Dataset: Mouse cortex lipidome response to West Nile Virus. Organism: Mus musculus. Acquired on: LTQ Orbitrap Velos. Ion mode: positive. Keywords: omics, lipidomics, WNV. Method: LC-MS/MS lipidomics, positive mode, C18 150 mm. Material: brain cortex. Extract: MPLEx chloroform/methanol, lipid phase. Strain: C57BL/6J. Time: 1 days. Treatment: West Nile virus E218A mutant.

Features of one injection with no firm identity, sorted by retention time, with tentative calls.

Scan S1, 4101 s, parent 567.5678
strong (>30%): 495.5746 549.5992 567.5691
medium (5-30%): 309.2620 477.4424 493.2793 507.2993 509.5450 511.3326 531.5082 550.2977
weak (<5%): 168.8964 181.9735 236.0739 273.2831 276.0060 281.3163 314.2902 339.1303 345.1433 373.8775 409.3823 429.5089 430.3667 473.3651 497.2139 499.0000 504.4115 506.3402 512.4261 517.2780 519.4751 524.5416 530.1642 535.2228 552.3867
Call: Tentative composition C37H75O3+. A better scan would help confirm this.

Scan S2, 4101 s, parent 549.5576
strong (>30%): 495.5121 [C33H67O2+ (loss of C4H6)] 549.5590 [C37H73O2+ (precursor)]
medium (5-30%): 95.0854 [C7H11+] 97.1010 [C7H13+] 109.1009 [C8H13+] 111.1166 [C8H15+] 123.1165 [C9H15+] 149.1320 [C11H17+]
weak (<5%): 97.0646 [C6H9O+] 99.1168 [C7H15+] 101.0596 103.0752 [C5H11O2+] 107.0851 [C8H11+] 111.0803 [C7H11O+] 115.0750 [C6H11O2+] 121.1008 [C9H13+] 125.0957 [C8H13O+] 125.1322 [C9H17+] 135.1164 [C10H15+] 137.1321 [C10H17+] 139.1113 [C9H15O+] 143.1062 151.1477 [C11H19+] 153.1270 [C10H17O+] 163.1476 [C12H19+] 167.1426 [C11H19O+] 177.1632 [C13H21+] 181.1583 [C12H21O+] 191.1788 [C14H23+] 195.1737 [C13H23O+] 223.2048 [C15H27O+] 257.2465 [C16H33O2+] 264.2678 265.2701 299.2931 475.4867 [C33H63O+ (loss of C4H10O)]
Call: Tentative composition C37H73O2+. A better scan would help confirm this.

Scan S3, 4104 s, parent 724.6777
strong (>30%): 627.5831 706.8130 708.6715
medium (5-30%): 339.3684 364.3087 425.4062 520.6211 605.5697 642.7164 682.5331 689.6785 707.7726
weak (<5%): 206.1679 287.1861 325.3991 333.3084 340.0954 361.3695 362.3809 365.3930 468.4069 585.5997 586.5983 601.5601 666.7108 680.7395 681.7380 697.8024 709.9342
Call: Tentative composition C45H90NO5+. A better scan would help confirm this. Some main peaks are unassigned, so the spectrum may be mixed.

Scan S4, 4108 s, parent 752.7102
strong (>30%): 95.0854 [C7H11+] 109.1011 [C8H13+] 257.2106 [C15H29O3+] 361.2730 [C23H37O3+] 389.3043 [C25H41O3+] 392.2915 479.4814 [C32H63O2+]
medium (5-30%): 91.0541 [C7H7+] 93.0698 [C7H9+] 97.1010 [C7H13+] 105.0697 [C8H9+] 107.0852 [C8H11+] 119.0854 [C9H11+] 121.1011 [C9H13+] 123.1164 [C9H15+] 129.0545 [C6H9O3+] 133.1010 [C10H13+] 135.1162 [C10H15+] 203.1788 [C15H23+] 229.1799 [C13H25O3+] 266.2842 [C18H36N+] 269.2364 283.2263 [C17H31O3+] 294.3145 [C20H40N+] 297.2776 [C19H37O2+] 311.2578 [C19H35O3+] 353.3415 [C23H45O2+] 364.2601 451.4481 [C30H59O2+] 453.3913 [C28H53O4+] 479.4089 481.4235 [C30H57O4+] 493.4232 507.4414 507.5094 509.4548 [C32H61O4+]
Call: Tentative composition C47H94NO5+.

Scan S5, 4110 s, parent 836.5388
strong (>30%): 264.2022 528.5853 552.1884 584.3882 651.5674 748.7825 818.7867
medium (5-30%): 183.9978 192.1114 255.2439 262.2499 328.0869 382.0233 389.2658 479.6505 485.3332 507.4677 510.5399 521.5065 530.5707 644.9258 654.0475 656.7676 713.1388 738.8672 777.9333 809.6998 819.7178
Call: Tentative composition C46H79NO10P+.

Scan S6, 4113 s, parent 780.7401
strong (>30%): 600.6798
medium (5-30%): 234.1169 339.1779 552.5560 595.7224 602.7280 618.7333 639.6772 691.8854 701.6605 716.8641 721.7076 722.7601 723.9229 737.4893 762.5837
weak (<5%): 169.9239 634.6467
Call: Tentative composition C49H98NO5+.

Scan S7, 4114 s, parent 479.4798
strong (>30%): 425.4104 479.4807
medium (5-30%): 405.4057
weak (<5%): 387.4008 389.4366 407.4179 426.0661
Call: Tentative composition C32H63O2+. A better scan would help confirm this. Some main peaks are unassigned, so the spectrum may be mixed.

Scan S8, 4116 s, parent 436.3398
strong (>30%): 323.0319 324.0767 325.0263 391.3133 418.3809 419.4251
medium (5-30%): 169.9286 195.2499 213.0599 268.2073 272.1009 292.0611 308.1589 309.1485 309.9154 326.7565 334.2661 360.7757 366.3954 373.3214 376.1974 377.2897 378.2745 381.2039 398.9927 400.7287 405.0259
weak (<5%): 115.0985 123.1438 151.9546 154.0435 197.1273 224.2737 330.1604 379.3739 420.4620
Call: Tentative composition C26H46NO4+. Some main peaks are unassigned, so the spectrum may be mixed.
